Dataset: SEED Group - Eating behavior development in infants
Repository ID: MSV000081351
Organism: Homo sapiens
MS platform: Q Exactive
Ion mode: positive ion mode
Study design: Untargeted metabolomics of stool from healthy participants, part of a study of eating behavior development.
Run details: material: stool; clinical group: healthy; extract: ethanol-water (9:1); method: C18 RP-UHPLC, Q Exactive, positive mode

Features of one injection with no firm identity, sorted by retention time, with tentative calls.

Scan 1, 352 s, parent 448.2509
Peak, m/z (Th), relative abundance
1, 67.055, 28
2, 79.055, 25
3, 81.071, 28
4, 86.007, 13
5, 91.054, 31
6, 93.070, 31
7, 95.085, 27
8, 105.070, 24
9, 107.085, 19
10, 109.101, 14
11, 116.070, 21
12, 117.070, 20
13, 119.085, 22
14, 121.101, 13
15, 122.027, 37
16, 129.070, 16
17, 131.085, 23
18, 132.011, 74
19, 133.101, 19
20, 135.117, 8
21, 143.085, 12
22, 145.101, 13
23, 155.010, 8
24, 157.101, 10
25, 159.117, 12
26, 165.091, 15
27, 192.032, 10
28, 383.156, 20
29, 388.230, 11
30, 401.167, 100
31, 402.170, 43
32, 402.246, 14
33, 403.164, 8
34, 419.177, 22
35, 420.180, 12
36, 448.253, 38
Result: Neutral losses: CH2O2 to 402.246, C2H4O2 to 388.230. Low-mass fragments fit 159.117 C12H15+, 157.101 C12H13+, 145.101 C11H13+, 143.085 C11H11+, 135.117 C10H15+, 131.085 C10H11+, 129.070 C10H9+, 121.101 C9H13+, 119.085 C9H11+, 117.070 C9H9+, 116.070 C5H10NO2+, 109.101 C8H13+, 107.085 C8H11+, 105.070 C8H9+, 95.085 C7H11+, 93.070 C7H9+, 91.054 C7H7+. Often a marker: 91.054 (benzyl or tropylium); isomers are possible. Formula: undetermined. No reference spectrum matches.

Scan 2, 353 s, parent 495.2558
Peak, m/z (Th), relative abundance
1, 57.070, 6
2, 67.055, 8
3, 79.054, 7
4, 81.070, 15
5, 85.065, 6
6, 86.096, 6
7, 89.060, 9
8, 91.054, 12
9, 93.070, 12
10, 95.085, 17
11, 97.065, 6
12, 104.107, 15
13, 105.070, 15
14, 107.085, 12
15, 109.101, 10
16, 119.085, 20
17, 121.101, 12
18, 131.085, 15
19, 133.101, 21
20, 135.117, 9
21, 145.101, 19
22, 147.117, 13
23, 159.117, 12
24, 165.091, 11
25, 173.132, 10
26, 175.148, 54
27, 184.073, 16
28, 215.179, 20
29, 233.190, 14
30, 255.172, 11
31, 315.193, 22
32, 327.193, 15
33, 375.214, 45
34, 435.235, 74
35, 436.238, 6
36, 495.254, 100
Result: C24H40NaO9+; most likely C24H40O9 as [M+Na]+. No structure assigned.
Peaks: 57.070 C4H9+ | 67.055 C5H7+ | 79.054 C6H7+ | 81.070 C6H9+ | 85.065 C5H9O+ | 89.060 C4H9O2+ | 91.054 C7H7+ | 93.070 C7H9+ | 95.085 C7H11+ | 97.065 C6H9O+ | 105.070 C8H9+ | 107.085 C8H11+ | 109.101 C8H13+ | 119.085 C9H11+ | 121.101 C9H13+ | 131.085 C10H11+ | 135.117 C10H15+ | 145.101 C11H13+ | 147.117 C11H15+ | 159.117 C12H15+ | 165.091 C10H13O2+ | 173.132 C13H17+ | 175.148 C13H19+ | 184.073 C9H12O4+• | 215.179 C16H23+ | 233.190 C16H25O+ | 255.172 C16H24NaO+ | 315.193 C18H28NaO3+ (loss of C6H12O6) | 327.193 C19H28NaO3+ (loss of C5H12O6) | 375.214 C20H32NaO5+ (loss of C4H8O4) | 435.235 C22H36NaO7+ (loss of C2H4O2) | 495.254 C24H40NaO9+ precursor

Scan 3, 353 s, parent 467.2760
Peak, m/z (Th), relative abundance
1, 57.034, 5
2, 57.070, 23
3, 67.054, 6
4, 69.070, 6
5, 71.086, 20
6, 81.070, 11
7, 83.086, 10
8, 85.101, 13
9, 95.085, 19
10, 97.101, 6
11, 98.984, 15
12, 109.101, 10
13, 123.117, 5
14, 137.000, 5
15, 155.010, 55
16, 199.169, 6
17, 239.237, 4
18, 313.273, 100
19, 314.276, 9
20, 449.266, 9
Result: Best ion formula, uncertain: C22H44O8P+. Likely class: Glycerophospholipids.
Peaks: 57.034 C3H5O+ | 57.070 C4H9+ | 67.054 C5H7+ | 69.070 C5H9+ | 71.086 C5H11+ | 81.070 C6H9+ | 83.086 C6H11+ | 85.101 C6H13+ | 95.085 C7H11+ | 97.101 C7H13+ | 98.984 H4O4P+ | 109.101 C8H13+ | 123.117 C9H15+ | 137.000 C3H6O4P+ | 155.010 C3H8O5P+ | 199.169 C12H23O2+ | 239.237 C16H31O+ | 313.273 C19H37O3+ (loss of C3H7O5P) | 449.266 C22H42O7P+ (loss of H2O)

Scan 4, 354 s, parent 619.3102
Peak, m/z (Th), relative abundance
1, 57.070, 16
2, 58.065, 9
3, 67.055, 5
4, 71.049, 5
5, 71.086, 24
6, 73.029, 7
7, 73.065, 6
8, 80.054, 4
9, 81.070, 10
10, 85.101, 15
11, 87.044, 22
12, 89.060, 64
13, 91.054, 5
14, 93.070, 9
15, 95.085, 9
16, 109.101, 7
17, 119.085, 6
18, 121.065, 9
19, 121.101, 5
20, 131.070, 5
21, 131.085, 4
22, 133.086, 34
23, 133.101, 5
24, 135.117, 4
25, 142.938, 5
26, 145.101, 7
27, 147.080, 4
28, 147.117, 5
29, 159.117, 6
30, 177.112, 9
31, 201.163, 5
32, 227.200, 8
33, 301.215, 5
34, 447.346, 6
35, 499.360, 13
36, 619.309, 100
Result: Low-mass fragments fit 159.117 C12H15+, 147.117 C11H15+, 145.101 C11H13+, 135.117 C10H15+, 131.085 C10H11+, 131.070 C6H11O3+, 121.101 C9H13+, 121.065 C8H9O+, 119.085 C9H11+, 109.101 C8H13+, 95.085 C7H11+, 93.070 C7H9+, 91.054 C7H7+, 89.060 C4H9O2+, 87.044 C4H7O2+, 85.101 C6H13+, 81.070 C6H9+, 73.065 C4H9O+, 73.029 C3H5O2+, 71.086 C5H11+, 71.049 C4H7O+, 67.055 C5H7+, 58.065 C3H8N+, 57.070 C4H9+. Often a marker: 89.060 (polyethylene glycol unit); isomers are possible. Formula: undetermined. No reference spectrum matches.

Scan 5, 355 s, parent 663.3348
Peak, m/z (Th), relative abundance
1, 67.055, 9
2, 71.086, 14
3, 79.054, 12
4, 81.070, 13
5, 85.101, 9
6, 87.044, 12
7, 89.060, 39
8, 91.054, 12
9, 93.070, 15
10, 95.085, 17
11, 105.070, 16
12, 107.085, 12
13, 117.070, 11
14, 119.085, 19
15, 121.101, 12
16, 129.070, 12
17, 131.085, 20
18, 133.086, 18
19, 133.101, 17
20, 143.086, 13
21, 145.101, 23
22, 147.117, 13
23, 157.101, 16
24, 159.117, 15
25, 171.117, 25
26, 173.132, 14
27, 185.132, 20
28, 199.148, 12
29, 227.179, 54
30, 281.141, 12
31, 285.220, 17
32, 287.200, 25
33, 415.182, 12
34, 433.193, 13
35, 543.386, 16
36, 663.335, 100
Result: Low-mass fragments fit 173.132 C13H17+, 171.117 C13H15+, 159.117 C12H15+, 157.101 C12H13+, 147.117 C11H15+, 145.101 C11H13+, 143.086 C11H11+, 131.085 C10H11+, 129.070 C10H9+, 121.101 C9H13+, 119.085 C9H11+, 117.070 C9H9+, 107.085 C8H11+, 105.070 C8H9+, 95.085 C7H11+, 93.070 C7H9+, 91.054 C7H7+, 89.060 C4H9O2+, 87.044 C4H7O2+, 85.101 C6H13+, 81.070 C6H9+, 79.054 C6H7+, 71.086 C5H11+, 67.055 C5H7+. Often a marker: 91.054 (benzyl or tropylium), 89.060 (polyethylene glycol unit); isomers are possible. Ranked ion formulas (unconfirmed): C35H51O12+ (96% of fragment height); C33H52NaO12+ (96% of fragment height). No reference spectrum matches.

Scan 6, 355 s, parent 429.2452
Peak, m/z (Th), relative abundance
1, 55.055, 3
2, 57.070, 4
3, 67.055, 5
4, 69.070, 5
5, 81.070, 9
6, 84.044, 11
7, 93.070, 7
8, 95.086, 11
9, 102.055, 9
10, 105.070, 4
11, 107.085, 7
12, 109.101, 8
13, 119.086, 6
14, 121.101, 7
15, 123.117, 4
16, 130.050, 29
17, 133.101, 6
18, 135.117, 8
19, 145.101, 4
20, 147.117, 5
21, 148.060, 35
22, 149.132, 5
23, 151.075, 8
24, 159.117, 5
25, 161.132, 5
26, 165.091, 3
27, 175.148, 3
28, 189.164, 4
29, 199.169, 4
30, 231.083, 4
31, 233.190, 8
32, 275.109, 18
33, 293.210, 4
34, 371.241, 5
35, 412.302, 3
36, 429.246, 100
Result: Ion formula C20H38NaO8+; adduct and structure open. This scan alone may not settle the call.
Peaks: 55.055 C4H7+ | 57.070 C4H9+ | 67.055 C5H7+ | 69.070 C5H9+ | 81.070 C6H9+ | 93.070 C7H9+ | 95.086 C7H11+ | 105.070 C8H9+ | 107.085 C8H11+ | 109.101 C8H13+ | 119.086 C9H11+ | 121.101 C9H13+ | 123.117 C9H15+ | 135.117 C10H15+ | 145.101 C11H13+ | 147.117 C11H15+ | 149.132 C11H17+ | 151.075 C9H11O2+ | 159.117 C12H15+ | 161.132 C12H17+ | 165.091 C10H13O2+ | 175.148 C13H19+ | 189.164 C14H21+ | 199.169 C12H23O2+ | 233.190 C16H25O+ (loss of C4H13NaO7) | 275.109 C10H20NaO7+ (loss of C10H18O) | 293.210 C18H29O3+ (loss of C2H9NaO5) | 371.241 C18H36NaO6+ (loss of C2H2O2) | 429.246 C20H38NaO8+ precursor

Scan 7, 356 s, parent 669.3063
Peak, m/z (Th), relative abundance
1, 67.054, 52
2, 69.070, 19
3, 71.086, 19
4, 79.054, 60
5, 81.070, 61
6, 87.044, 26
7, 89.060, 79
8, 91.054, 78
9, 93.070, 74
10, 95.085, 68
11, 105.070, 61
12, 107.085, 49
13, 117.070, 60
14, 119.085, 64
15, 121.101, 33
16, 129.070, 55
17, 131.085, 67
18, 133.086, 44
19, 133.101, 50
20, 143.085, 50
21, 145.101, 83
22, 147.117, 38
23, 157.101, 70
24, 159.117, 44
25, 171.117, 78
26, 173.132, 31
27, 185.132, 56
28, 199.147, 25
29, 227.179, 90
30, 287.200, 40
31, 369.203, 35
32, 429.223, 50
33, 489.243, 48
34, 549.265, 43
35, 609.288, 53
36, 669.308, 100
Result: Neutral losses: C6H12O6 to 489.243. Low-mass fragments fit 173.132 C13H17+, 171.117 C13H15+, 159.117 C12H15+, 157.101 C12H13+, 147.117 C11H15+, 145.101 C11H13+, 143.085 C11H11+, 131.085 C10H11+, 129.070 C10H9+, 121.101 C9H13+, 119.085 C9H11+, 117.070 C9H9+, 107.085 C8H11+, 105.070 C8H9+, 95.085 C7H11+, 93.070 C7H9+, 91.054 C7H7+, 89.060 C4H9O2+, 87.044 C4H7O2+, 81.070 C6H9+, 79.054 C6H7+, 71.086 C5H11+, 69.070 C5H9+, 67.054 C5H7+. Often a marker: 91.054 (benzyl or tropylium), 89.060 (polyethylene glycol unit); isomers are possible. Ranked ion formulas (unconfirmed): C28H49N2O16+ (100% of fragment height); C40H45O9+ (95% of fragment height). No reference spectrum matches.

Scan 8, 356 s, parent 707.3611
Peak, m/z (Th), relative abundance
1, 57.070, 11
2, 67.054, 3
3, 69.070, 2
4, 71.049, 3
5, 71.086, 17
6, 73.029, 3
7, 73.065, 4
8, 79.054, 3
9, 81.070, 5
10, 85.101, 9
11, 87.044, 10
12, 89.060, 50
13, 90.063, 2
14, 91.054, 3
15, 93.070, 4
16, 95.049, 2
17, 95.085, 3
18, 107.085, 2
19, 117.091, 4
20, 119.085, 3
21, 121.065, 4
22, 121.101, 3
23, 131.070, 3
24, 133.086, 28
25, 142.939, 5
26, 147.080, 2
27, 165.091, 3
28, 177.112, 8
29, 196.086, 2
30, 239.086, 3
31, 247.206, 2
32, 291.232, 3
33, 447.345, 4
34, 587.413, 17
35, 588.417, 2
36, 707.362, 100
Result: Low-mass fragments fit 131.070 C6H11O3+, 121.101 C9H13+, 121.065 C8H9O+, 119.085 C9H11+, 117.091 C6H13O2+, 107.085 C8H11+, 95.085 C7H11+, 93.070 C7H9+, 91.054 C7H7+, 89.060 C4H9O2+, 87.044 C4H7O2+, 85.101 C6H13+, 81.070 C6H9+, 79.054 C6H7+, 73.065 C4H9O+, 73.029 C3H5O2+, 71.086 C5H11+, 71.049 C4H7O+, 67.054 C5H7+, 57.070 C4H9+. Often a marker: 89.060 (polyethylene glycol unit); isomers are possible. Formula: undetermined. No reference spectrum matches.

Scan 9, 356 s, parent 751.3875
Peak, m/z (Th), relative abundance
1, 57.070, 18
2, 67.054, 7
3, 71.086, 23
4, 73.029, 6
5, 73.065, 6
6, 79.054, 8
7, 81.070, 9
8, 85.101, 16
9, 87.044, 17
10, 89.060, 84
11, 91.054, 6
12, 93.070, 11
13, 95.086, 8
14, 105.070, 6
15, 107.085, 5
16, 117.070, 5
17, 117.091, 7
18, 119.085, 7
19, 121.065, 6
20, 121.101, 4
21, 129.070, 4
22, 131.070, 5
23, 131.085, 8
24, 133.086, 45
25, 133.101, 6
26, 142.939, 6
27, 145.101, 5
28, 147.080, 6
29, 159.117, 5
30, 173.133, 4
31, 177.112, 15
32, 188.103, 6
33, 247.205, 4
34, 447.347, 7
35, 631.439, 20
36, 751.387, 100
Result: Ranked ion formulas (unconfirmed): C39H59O14+ (94% of fragment height); C37H60NaO14+ (94% of fragment height). The first would be C39H58O14 as [M+H]+. Assuming C39H59O14+: peaks explained: 447.347 C28H47O4+, 247.205 C17H27O+, 177.112 C8H17O4+, 173.133 C13H17+, 159.117 C12H15+, 147.080 C10H11O+, 145.101 C11H13+, 131.085 C10H11+, 131.070 C6H11O3+, 129.070 C10H9+, 121.101 C9H13+, 121.065 C8H9O+, 119.085 C9H11+, 117.091 C6H13O2+, 117.070 C9H9+, 107.085 C8H11+, 105.070 C8H9+, 95.086 C7H11+, 93.070 C7H9+, 91.054 C7H7+, 89.060 C4H9O2+, 87.044 C4H7O2+, 85.101 C6H13+, 81.070 C6H9+, 79.054 C6H7+, 73.065 C4H9O+, 73.029 C3H5O2+, 71.086 C5H11+, 67.054 C5H7+, 57.070 C4H9+. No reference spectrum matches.

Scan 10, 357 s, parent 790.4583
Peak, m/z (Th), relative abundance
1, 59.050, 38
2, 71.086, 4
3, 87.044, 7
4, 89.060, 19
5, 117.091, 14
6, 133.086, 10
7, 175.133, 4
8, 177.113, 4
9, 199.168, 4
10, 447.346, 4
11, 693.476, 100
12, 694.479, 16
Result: Low-mass fragments fit 117.091 C6H13O2+, 89.060 C4H9O2+, 87.044 C4H7O2+, 59.050 C3H7O+. Often a marker: 89.060 (polyethylene glycol unit); isomers are possible. Formula: undetermined. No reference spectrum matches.

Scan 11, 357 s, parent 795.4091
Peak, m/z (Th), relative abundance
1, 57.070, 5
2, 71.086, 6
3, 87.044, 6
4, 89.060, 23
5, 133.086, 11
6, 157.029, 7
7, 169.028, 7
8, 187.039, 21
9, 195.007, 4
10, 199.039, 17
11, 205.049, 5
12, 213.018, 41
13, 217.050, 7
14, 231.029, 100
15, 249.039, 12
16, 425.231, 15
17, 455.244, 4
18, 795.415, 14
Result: Low-mass fragments fit 89.060 C4H9O2+, 87.044 C4H7O2+, 71.086 C5H11+. Often a marker: 89.060 (polyethylene glycol unit); isomers are possible. Formula: undetermined. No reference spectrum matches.

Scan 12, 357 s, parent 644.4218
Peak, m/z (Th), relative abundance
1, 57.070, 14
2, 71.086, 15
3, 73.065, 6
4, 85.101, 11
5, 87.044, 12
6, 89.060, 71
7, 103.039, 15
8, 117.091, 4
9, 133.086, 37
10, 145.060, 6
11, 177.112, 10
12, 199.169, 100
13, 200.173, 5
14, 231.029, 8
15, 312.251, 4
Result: [M+NH4]+ of C30H58O13, probably CCCCCCCCCC(=O)OCCOCCOCCOCCOCCOCCOCCOCCOCCOCC(=O)O. Likely class: Carboxylic acids and derivatives.
Possible structures for C30H58O13 [M+NH4]+ (probability): 0.73 CCCCCCCCCC(=O)OCCOCCOCCOCCOCCOCCOCCOCCOCCOCC(=O)O | 0.27 none of these
Peaks: 57.070 C4H9+ | 71.086 C5H11+ | 73.065 C4H9O+ | 85.101 C6H13+ | 87.044 C4H7O2+ | 89.060 C4H9O2+ | 103.039 C4H7O3+ | 117.091 C6H13O2+ | 177.112 C8H17O4+ | 199.169 C12H23O2+ | 231.029 C12H7O5+

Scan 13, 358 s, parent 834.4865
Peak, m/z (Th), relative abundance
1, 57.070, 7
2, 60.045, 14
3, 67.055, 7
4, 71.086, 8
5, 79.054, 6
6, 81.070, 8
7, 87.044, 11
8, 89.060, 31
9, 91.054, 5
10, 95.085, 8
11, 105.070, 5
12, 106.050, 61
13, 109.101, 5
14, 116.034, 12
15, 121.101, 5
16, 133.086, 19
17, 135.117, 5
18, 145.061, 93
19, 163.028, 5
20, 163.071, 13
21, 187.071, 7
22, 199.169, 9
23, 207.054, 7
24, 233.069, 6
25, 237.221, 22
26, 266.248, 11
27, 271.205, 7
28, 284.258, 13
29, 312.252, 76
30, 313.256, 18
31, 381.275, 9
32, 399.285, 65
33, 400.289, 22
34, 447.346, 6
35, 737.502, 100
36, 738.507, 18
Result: Low-mass fragments fit 145.061 C5H9N2O3+, 135.117 C10H15+, 121.101 C9H13+, 116.034 C4H6NO3+, 106.050 C3H8NO3+, 95.085 C7H11+, 91.054 C7H7+, 89.060 C4H9O2+, 87.044 C4H7O2+, 81.070 C6H9+, 79.054 C6H7+, 71.086 C5H11+, 67.055 C5H7+, 60.045 C2H6NO+, 57.070 C4H9+. Often a marker: 89.060 (polyethylene glycol unit); isomers are possible. Formula: undetermined. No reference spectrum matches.

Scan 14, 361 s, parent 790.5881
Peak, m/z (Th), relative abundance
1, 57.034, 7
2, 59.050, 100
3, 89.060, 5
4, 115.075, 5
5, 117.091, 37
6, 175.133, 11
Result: [M+NH4]+ of C39H80O14, probably CC(O)COC(C)COC(C)COC(C)COC(C)COC(C)COC(C)COC(C)COC(C)COC(C)COC(C)COC(C)COC(C)CO. Likely class: Organooxygen compounds.
Possible structures for C39H80O14 [M+NH4]+ (probability): 0.77 CC(O)COC(C)COC(C)COC(C)COC(C)COC(C)COC(C)COC(C)COC(C)COC(C)COC(C)COC(C)COC(C)CO | 0.23 none of these
Peaks: 57.034 C3H5O+ | 59.050 C3H7O+ | 89.060 C4H9O2+ | 115.075 C6H11O2+ | 117.091 C6H13O2+ | 175.133 C9H19O3+

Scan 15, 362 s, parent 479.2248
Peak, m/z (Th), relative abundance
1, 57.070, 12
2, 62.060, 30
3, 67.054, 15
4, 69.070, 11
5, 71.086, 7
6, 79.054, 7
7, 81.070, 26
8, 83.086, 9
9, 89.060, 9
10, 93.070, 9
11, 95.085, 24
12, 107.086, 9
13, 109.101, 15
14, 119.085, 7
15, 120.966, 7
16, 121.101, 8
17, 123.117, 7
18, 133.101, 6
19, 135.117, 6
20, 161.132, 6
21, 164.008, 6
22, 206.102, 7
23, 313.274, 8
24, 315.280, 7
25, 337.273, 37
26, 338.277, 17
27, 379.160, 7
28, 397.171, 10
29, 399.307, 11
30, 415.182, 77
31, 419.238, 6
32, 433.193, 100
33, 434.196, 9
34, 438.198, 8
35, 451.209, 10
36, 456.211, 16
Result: Low-mass fragments fit 161.132 C12H17+, 135.117 C10H15+, 123.117 C9H15+, 121.101 C9H13+, 119.085 C9H11+, 109.101 C8H13+, 107.086 C8H11+, 95.085 C7H11+, 93.070 C7H9+, 89.060 C4H9O2+, 83.086 C6H11+, 81.070 C6H9+, 79.054 C6H7+, 71.086 C5H11+, 69.070 C5H9+, 67.054 C5H7+, 62.060 C2H8NO+, 57.070 C4H9+. Formula: undetermined. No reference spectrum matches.
